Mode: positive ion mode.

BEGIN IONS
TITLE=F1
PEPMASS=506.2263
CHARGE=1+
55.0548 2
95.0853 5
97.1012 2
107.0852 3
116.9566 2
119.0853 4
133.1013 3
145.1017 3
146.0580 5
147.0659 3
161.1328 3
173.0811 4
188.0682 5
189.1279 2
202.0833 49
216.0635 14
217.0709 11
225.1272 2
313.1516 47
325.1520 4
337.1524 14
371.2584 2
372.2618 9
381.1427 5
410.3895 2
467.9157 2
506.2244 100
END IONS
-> Likely formula C26H33N3O6 ([M+Na]+, ion C26H33N3NaO6+). Eluted at 4.2 min.
Peak assignments: m/z 55.0548 C4H7+; m/z 95.0853 C7H11+; m/z 97.1012 C7H13+; m/z 107.0852 C8H11+; m/z 119.0853 C9H11+; m/z 133.1013 C10H13+; m/z 145.1017 C11H13+; m/z 146.0580 C7H9NNaO+; m/z 147.0659 C6H11O4+; m/z 161.1328 C12H17+; m/z 173.0811 C8H13O4+; m/z 188.0682 C9H11NNaO2+; m/z 189.1279 C13H17O+; m/z 202.0833 C10H13NNaO2+; m/z 216.0635 C10H11NNaO3+; m/z 217.0709 C9H13O6+; m/z 225.1272 C16H17O+; m/z 313.1516 C16H22N2NaO3+ (loss of C10H11NO3); m/z 325.1520 C17H22N2NaO3+ (loss of C9H11NO3); m/z 337.1524 C18H22N2NaO3+ (loss of C8H11NO3); m/z 506.2244 C26H33N3NaO6+ (precursor)

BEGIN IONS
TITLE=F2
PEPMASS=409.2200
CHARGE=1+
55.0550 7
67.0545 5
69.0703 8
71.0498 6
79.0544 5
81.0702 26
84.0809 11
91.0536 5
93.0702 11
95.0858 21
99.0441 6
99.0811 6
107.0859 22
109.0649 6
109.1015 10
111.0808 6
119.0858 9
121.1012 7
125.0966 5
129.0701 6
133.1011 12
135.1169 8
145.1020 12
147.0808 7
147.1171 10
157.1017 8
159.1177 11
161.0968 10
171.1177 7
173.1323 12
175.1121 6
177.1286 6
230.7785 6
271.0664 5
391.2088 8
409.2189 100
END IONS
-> Precursor loses H2O to 391.2088. By mass alone: 173.1323 C13H17+, 157.1017 C12H13+, 147.1171 C11H15+, 135.1169 C10H15+, 133.1011 C10H13+, 129.0701 C10H9+, 125.0966 C8H13O+, 121.1012 C9H13+, 119.0858 C9H11+, 111.0808 C7H11O+, 109.1015 C8H13+, 109.0649 C7H9O+, 107.0859 C8H11+, 99.0811 C6H11O+, 99.0441 C5H7O2+, 95.0858 C7H11+, 93.0702 C7H9+, 91.0536 C7H7+, 84.0809 C5H10N+, 81.0702 C6H9+, 79.0544 C6H7+, 71.0498 C4H7O+, 69.0703 C5H9+, 67.0545 C5H7+. Ranked ion formulas (unconfirmed): C21H28F3N4O+ 0.24. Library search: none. Eluted at 4.2 min.

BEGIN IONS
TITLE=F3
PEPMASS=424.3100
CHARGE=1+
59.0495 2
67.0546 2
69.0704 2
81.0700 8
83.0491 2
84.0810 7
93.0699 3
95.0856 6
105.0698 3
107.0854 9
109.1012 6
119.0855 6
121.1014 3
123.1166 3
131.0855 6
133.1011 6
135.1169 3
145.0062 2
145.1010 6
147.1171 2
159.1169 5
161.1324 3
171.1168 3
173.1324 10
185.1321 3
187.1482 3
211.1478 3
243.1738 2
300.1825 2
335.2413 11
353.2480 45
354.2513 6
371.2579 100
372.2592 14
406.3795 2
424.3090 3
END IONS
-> By mass alone: 173.1324 C13H17+, 159.1169 C12H15+, 145.1010 C11H13+, 133.1011 C10H13+, 131.0855 C10H11+, 119.0855 C9H11+, 109.1012 C8H13+, 107.0854 C8H11+, 95.0856 C7H11+, 84.0810 C5H10N+, 81.0700 C6H9+. Formula: undetermined. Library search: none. Eluted at 4.2 min.

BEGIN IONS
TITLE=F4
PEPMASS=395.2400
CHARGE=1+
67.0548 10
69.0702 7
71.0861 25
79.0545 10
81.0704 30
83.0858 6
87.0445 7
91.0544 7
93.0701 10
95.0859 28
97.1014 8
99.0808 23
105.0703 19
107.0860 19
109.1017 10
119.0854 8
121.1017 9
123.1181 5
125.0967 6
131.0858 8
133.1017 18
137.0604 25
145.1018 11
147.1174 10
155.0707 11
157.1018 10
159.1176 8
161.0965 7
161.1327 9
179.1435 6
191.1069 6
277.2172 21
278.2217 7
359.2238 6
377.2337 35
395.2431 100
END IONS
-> By mass alone: 161.1327 C12H17+, 157.1018 C12H13+, 155.0707 C8H11O3+, 147.1174 C11H15+, 145.1018 C11H13+, 133.1017 C10H13+, 131.0858 C10H11+, 125.0967 C8H13O+, 121.1017 C9H13+, 119.0854 C9H11+, 109.1017 C8H13+, 107.0860 C8H11+, 105.0703 C8H9+, 99.0808 C6H11O+, 97.1014 C7H13+, 95.0859 C7H11+, 93.0701 C7H9+, 91.0544 C7H7+, 87.0445 C4H7O2+, 83.0858 C6H11+, 81.0704 C6H9+, 79.0545 C6H7+, 71.0861 C5H11+, 69.0702 C5H9+, 67.0548 C5H7+. Formula: undetermined. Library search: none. Eluted at 4.2 min.

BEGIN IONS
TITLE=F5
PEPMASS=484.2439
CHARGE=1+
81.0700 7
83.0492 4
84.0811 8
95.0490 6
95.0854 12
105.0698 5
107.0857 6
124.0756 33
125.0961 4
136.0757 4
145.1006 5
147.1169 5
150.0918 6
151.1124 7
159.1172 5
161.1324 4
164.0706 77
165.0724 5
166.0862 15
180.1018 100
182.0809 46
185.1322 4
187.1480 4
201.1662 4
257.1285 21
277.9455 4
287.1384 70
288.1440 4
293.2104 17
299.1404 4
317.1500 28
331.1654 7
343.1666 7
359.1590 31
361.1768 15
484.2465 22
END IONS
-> Ion formula probably C26H34N3O6+. This scan alone may not settle the call. Eluted at 4.2 min.
Peak assignments: m/z 81.0700 C6H9+; m/z 83.0492 C5H7O+; m/z 84.0811 C5H10N+; m/z 95.0490 C6H7O+; m/z 95.0854 C7H11+; m/z 105.0698 C8H9+; m/z 107.0857 C8H11+; m/z 124.0756 C7H10NO+; m/z 125.0961 C8H13O+; m/z 136.0757 C8H10NO+; m/z 145.1006 C11H13+; m/z 147.1169 C11H15+; m/z 150.0918 C9H12NO+; m/z 151.1124 C10H15O+; m/z 159.1172 C12H15+; m/z 161.1324 C12H17+; m/z 164.0706 C9H10NO2+; m/z 166.0862 C9H12NO2+; m/z 180.1018 C10H14NO2+; m/z 182.0809 C9H12NO3+; m/z 185.1322 C14H17+; m/z 187.1480 C14H19+; m/z 257.1285 C15H17N2O2+; m/z 287.1384 C16H19N2O3+ (loss of C10H15NO3); m/z 293.2104 C18H29O3+ (loss of C8H5N3O3); m/z 317.1500 C17H21N2O4+ (loss of C9H13NO2); m/z 331.1654 C18H23N2O4+ (loss of C8H11NO2); m/z 343.1666 C19H23N2O4+ (loss of C7H11NO2); m/z 359.1590 C19H23N2O5+ (loss of C7H11NO); m/z 361.1768 C19H25N2O5+ (loss of C7H9NO); m/z 484.2465 C26H34N3O6+ (precursor)

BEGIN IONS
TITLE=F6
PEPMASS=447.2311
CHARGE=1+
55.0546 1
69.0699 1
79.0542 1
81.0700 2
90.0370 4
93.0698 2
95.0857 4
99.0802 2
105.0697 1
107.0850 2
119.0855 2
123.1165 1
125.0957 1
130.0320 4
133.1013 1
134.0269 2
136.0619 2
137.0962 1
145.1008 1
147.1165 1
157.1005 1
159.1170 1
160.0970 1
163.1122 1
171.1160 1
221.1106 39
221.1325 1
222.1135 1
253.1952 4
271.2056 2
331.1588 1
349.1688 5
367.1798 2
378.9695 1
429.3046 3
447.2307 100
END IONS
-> By mass alone: 136.0619 C5H6N5+, 95.0857 C7H11+, 93.0698 C7H9+. Ranked ion formulas (unconfirmed): C24H35N2O4S+ 0.21. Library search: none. Eluted at 4.2 min.

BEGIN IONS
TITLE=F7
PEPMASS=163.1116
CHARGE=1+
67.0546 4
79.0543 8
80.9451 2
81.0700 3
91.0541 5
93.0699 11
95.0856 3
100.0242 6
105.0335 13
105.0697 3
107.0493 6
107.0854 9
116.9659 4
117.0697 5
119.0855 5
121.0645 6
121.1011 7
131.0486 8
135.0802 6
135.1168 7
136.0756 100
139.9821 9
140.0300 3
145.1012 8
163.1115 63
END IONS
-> The ion is C11H15O+. Eluted at 4.3 min.

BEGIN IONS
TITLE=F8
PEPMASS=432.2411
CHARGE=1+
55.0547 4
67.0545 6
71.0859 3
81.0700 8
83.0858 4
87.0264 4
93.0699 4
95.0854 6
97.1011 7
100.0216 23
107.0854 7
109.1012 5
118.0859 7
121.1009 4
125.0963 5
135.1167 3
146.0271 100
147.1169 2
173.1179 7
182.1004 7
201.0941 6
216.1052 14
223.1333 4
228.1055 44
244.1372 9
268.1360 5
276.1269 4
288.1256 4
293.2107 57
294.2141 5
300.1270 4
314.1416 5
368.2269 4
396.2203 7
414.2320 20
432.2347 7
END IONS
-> Ion formula probably C21H38NO6S+. This scan alone may not settle the call. Eluted at 4.3 min.
Peak assignments: m/z 67.0545 C5H7+; m/z 81.0700 C6H9+; m/z 87.0264 C4H7S+; m/z 93.0699 C7H9+; m/z 95.0854 C7H11+; m/z 97.1011 C7H13+; m/z 100.0216 C4H6NS+; m/z 107.0854 C8H11+; m/z 109.1012 C8H13+; m/z 118.0859 C5H12NO2+; m/z 121.1009 C9H13+; m/z 125.0963 C8H13O+; m/z 146.0271 C5H8NO2S+; m/z 173.1179 C9H17O3+; m/z 182.1004 C10H16NS+; m/z 201.0941 C10H17O2S+; m/z 216.1052 C10H18NO2S+; m/z 228.1055 C11H18NO2S+; m/z 244.1372 C12H22NO2S+ (loss of C9H16O4); m/z 268.1360 C14H22NO2S+ (loss of C7H16O4); m/z 293.2107 C18H29O3+ (loss of C3H9NO3S); m/z 300.1270 C14H22NO4S+ (loss of C7H16O2); m/z 314.1416 C15H24NO4S+ (loss of C6H14O2); m/z 368.2269 C20H34NO3S+ (loss of CH2O2 + H2O); m/z 396.2203 C21H34NO4S+ (loss of 2 H2O); m/z 414.2320 C21H36NO5S+ (loss of H2O)

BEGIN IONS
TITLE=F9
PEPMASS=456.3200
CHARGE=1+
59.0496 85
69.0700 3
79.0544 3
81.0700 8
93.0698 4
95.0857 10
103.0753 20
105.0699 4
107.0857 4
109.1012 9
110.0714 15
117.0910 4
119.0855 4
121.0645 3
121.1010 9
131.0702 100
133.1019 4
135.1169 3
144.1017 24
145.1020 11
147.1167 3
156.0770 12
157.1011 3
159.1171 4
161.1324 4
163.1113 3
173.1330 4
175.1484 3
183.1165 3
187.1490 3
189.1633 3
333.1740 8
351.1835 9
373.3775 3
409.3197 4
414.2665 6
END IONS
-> By mass alone: 144.1017 C7H14NO2+, 131.0702 C6H11O3+, 121.1010 C9H13+, 110.0714 C5H8N3+, 109.1012 C8H13+, 103.0753 C5H11O2+, 95.0857 C7H11+, 81.0700 C6H9+, 59.0496 C3H7O+. Formula: undetermined. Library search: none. Eluted at 4.3 min.

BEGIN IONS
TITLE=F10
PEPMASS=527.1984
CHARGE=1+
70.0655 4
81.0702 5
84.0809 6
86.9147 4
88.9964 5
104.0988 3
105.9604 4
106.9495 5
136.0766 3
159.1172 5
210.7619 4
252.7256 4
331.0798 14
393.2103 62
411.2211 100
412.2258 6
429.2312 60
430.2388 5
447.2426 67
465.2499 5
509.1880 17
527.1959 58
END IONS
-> Precursor loses H2O to 509.1880, SO3 to 447.2426. By mass alone: 159.1172 C12H15+, 84.0809 C5H10N+, 81.0702 C6H9+. Formula: undetermined. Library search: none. Eluted at 4.3 min.

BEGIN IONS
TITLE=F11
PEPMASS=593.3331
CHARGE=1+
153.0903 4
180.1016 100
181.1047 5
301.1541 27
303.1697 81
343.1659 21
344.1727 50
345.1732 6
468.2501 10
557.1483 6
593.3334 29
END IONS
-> Tentatively Urobilinogen, CCC1=C(C)C(Cc2[nH]c(Cc3[nH]c(CC4NC(=O)C(C)=C4CC)c(C)c3CCC(=O)O)c(CCC(=O)O)c2C)NC1=O (C33H44N4O6, [M+H]+). Eluted at 4.3 min.
Peak assignments: m/z 153.0903 C9H13O2+; m/z 180.1016 C10H14NO2+; m/z 301.1541 C17H21N2O3+; m/z 303.1697 C17H23N2O3+; m/z 343.1659 C19H23N2O4+; m/z 344.1727 C19H24N2O4+•; m/z 468.2501 C26H34N3O5+ (loss of C7H11NO); m/z 593.3334 C33H45N4O6+ (precursor)
Candidates for C33H44N4O6 [M+H]+, with the chance of each: Urobilinogen, CCC1=C(C)C(Cc2[nH]c(Cc3[nH]c(CC4NC(=O)C(C)=C4CC)c(C)c3CCC(=O)O)c(CCC(=O)O)c2C)NC1=O: 57%; CCC=C(C)C(Cc1[nH]c(C=C2N=C(CC3NC(=O)C(C)=C3CC)C(C)=C2CCC(=O)O)c(CCC(=O)O)c1C)NC=O: 5%; something else: 38%

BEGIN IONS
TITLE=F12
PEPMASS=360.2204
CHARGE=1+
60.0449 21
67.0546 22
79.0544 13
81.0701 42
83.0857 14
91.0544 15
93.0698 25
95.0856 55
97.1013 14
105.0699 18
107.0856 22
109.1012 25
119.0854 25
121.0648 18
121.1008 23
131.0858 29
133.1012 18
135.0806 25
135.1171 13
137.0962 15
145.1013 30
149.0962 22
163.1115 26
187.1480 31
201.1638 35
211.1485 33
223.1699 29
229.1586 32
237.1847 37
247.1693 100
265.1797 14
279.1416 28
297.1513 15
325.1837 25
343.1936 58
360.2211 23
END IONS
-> Ion formula probably C18H34NO4S+. Eluted at 4.3 min.
Peak assignments: m/z 60.0449 C2H6NO+; m/z 67.0546 C5H7+; m/z 79.0544 C6H7+; m/z 81.0701 C6H9+; m/z 83.0857 C6H11+; m/z 91.0544 C7H7+; m/z 93.0698 C7H9+; m/z 95.0856 C7H11+; m/z 97.1013 C7H13+; m/z 105.0699 C8H9+; m/z 107.0856 C8H11+; m/z 109.1012 C8H13+; m/z 119.0854 C9H11+; m/z 121.0648 C8H9O+; m/z 121.1008 C9H13+; m/z 131.0858 C10H11+; m/z 133.1012 C10H13+; m/z 135.0806 C9H11O+; m/z 135.1171 C10H15+; m/z 137.0962 C9H13O+; m/z 145.1013 C11H13+; m/z 149.0962 C10H13O+; m/z 163.1115 C11H15O+ (loss of C7H19NO3S); m/z 187.1480 C14H19+ (loss of C4H15NO4S); m/z 201.1638 C15H21+ (loss of C3H13NO4S); m/z 211.1485 C16H19+ (loss of C2H15NO4S); m/z 223.1699 C14H23O2+ (loss of C4H11NO2S); m/z 229.1586 C16H21O+ (loss of C2H13NO3S); m/z 237.1847 C15H25O2+ (loss of C3H9NO2S); m/z 247.1693 C16H23O2+ (loss of C2H11NO2S); m/z 265.1797 C16H25O3+ (loss of C2H9NOS); m/z 279.1416 C16H23O2S+ (loss of C2H11NO2); m/z 297.1513 C16H25O3S+ (loss of C2H9NO); m/z 325.1837 C18H29O3S+ (loss of H2O + NH3); m/z 343.1936 C18H31O4S+ (loss of NH3); m/z 360.2211 C18H34NO4S+ (precursor)

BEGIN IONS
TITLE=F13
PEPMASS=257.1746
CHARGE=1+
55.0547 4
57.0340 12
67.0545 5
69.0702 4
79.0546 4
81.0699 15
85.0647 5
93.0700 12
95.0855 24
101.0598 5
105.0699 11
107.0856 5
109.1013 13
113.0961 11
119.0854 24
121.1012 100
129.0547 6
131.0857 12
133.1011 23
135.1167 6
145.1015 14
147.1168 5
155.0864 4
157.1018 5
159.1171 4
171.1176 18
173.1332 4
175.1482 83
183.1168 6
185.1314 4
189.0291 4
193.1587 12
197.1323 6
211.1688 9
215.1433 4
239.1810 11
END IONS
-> Likely formula C14H24O4 ([M+H]+, ion C14H25O4+). Eluted at 4.3 min.
Peak assignments: m/z 55.0547 C4H7+; m/z 57.0340 C3H5O+; m/z 67.0545 C5H7+ (loss of C9H18O4); m/z 69.0702 C5H9+ (loss of C9H16O4); m/z 81.0699 C6H9+ (loss of C8H16O4); m/z 85.0647 C5H9O+ (loss of C9H16O3); m/z 93.0700 C7H9+ (loss of C7H16O4); m/z 95.0855 C7H11+ (loss of C7H14O4); m/z 101.0598 C5H9O2+ (loss of C9H16O2); m/z 105.0699 C8H9+ (loss of C6H16O4); m/z 107.0856 C8H11+ (loss of C6H14O4); m/z 109.1013 C8H13+ (loss of C6H12O4); m/z 113.0961 C7H13O+ (loss of C7H12O3); m/z 119.0854 C9H11+ (loss of C5H14O4); m/z 121.1012 C9H13+ (loss of C5H12O4); m/z 129.0547 C6H9O3+ (loss of C8H16O); m/z 131.0857 C10H11+ (loss of C4H14O4); m/z 133.1011 C10H13+ (loss of C4H12O4); m/z 135.1167 C10H15+ (loss of C4H10O4); m/z 145.1015 C11H13+ (loss of C3H12O4); m/z 147.1168 C11H15+ (loss of C3H10O4); m/z 157.1018 C12H13+ (loss of C2H12O4); m/z 171.1176 C13H15+ (loss of CH10O4); m/z 175.1482 C13H19+ (loss of CH6O4); m/z 193.1587 C13H21O+ (loss of CH2O2 + H2O); m/z 211.1688 C13H23O2+ (loss of CH2O2)

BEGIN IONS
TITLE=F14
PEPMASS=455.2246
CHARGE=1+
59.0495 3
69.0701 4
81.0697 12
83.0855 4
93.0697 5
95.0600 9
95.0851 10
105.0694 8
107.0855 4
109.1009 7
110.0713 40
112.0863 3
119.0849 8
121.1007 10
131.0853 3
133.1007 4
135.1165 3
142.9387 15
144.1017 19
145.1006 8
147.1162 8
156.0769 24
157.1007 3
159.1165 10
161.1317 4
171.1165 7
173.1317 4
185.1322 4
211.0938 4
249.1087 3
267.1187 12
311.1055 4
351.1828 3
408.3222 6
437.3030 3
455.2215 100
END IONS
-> By mass alone: 173.1317 C13H17+, 171.1165 C13H15+, 161.1317 C12H17+, 159.1165 C12H15+, 157.1007 C12H13+, 156.0769 C6H10N3O2+, 147.1162 C11H15+, 145.1006 C11H13+, 144.1017 C7H14NO2+, 135.1165 C10H15+, 133.1007 C10H13+, 131.0853 C10H11+, 121.1007 C9H13+, 119.0849 C9H11+, 112.0863 C5H10N3+, 110.0713 C5H8N3+, 109.1009 C8H13+, 107.0855 C8H11+, 105.0694 C8H9+, 95.0851 C7H11+, 95.0600 C5H7N2+, 93.0697 C7H9+, 83.0855 C6H11+, 81.0697 C6H9+, 69.0701 C5H9+, 59.0495 C3H7O+. Ranked ion formulas (unconfirmed): C19H31N6O7+ 0.09. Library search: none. Eluted at 4.3 min.

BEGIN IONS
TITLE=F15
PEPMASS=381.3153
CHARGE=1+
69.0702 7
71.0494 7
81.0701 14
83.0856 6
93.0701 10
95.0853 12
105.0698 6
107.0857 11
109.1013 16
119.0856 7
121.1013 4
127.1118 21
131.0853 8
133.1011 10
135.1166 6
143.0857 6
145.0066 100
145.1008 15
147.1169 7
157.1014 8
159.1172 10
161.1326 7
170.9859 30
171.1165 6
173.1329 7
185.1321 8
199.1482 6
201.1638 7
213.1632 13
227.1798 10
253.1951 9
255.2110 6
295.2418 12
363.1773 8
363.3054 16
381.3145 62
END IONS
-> The ion is C27H41O+. Eluted at 4.3 min.
Peak assignments: m/z 69.0702 C5H9+; m/z 71.0494 C4H7O+; m/z 81.0701 C6H9+; m/z 83.0856 C6H11+; m/z 93.0701 C7H9+; m/z 95.0853 C7H11+; m/z 105.0698 C8H9+; m/z 107.0857 C8H11+; m/z 109.1013 C8H13+; m/z 119.0856 C9H11+; m/z 127.1118 C8H15O+; m/z 131.0853 C10H11+; m/z 133.1011 C10H13+; m/z 135.1166 C10H15+; m/z 143.0857 C11H11+; m/z 145.1008 C11H13+; m/z 147.1169 C11H15+; m/z 157.1014 C12H13+; m/z 159.1172 C12H15+; m/z 161.1326 C12H17+; m/z 171.1165 C13H15+; m/z 173.1329 C13H17+; m/z 185.1321 C14H17+ (loss of C13H24O); m/z 199.1482 C15H19+ (loss of C12H22O); m/z 201.1638 C15H21+ (loss of C12H20O); m/z 213.1632 C16H21+ (loss of C11H20O); m/z 227.1798 C17H23+ (loss of C10H18O); m/z 253.1951 C19H25+ (loss of C8H16O); m/z 255.2110 C19H27+ (loss of C8H14O); m/z 295.2418 C22H31+ (loss of C5H10O); m/z 363.3054 C27H39+ (loss of H2O); m/z 381.3145 C27H41O+ (precursor)
Candidates, with the chance of each: CC(C=CC1CC1C)C1CCC2C3=CC=C4CC(O)CCC4(C)C3CCC21C as [M+H]+: 5%; C=C(C)CC=CC(C)C1CCC2C3=CC=C4CC(O)CCC4(C)C3CCC21C as [M+H]+: 5%; Secalciferol, C=C1CCC(O)CC1=CC=C1CCCC2(C)C1CCC2C(C)CCC(O)C(C)(C)O as [M+H-2H2O]+: 4%; CC(CCC(O)C(C)(C)O)C1CCC2C3=CC=C4CC(O)CCC4(C)C3CCC21C as [M+H-2H2O]+: 4%; something else: 82%

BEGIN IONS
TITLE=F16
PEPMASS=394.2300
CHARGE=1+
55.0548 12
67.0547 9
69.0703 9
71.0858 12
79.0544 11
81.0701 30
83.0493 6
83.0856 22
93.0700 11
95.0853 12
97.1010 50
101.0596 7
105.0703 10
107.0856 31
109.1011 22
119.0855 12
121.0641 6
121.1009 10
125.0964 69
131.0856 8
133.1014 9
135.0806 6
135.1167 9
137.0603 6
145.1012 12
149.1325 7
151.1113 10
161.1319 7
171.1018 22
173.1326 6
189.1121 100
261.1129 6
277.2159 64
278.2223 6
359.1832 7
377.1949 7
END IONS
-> By mass alone: 173.1326 C13H17+, 171.1018 C9H15O3+, 161.1319 C12H17+, 149.1325 C11H17+, 145.1012 C11H13+, 137.0603 C8H9O2+, 135.1167 C10H15+, 135.0806 C9H11O+, 133.1014 C10H13+, 131.0856 C10H11+, 125.0964 C8H13O+, 121.1009 C9H13+, 119.0855 C9H11+, 109.1011 C8H13+, 107.0856 C8H11+, 105.0703 C8H9+, 101.0596 C5H9O2+, 97.1010 C7H13+, 95.0853 C7H11+, 93.0700 C7H9+, 83.0856 C6H11+, 83.0493 C5H7O+, 81.0701 C6H9+, 79.0544 C6H7+, 71.0858 C5H11+, 69.0703 C5H9+, 67.0547 C5H7+, 55.0548 C4H7+. Formula: undetermined. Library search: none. Eluted at 4.4 min.

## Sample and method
Organism or sample type: Mus musculus
Acquired on: Q Exactive
Study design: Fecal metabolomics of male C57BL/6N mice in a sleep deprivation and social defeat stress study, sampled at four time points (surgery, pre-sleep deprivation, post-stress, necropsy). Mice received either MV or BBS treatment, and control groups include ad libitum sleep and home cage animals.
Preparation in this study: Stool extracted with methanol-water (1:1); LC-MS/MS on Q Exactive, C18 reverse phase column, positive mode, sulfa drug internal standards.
Sample metadata: material: stool; treatment: BBS (control); method: C18 reverse phase, positive mode, Q Exactive; strain: C57BL/6N; latitude and longitude as deposited: 42.06 N, 87.67 W; sleep: ad libitum; extract: methanol-water (1:1); time: surgery
Dataset: ONR Primary - Stool
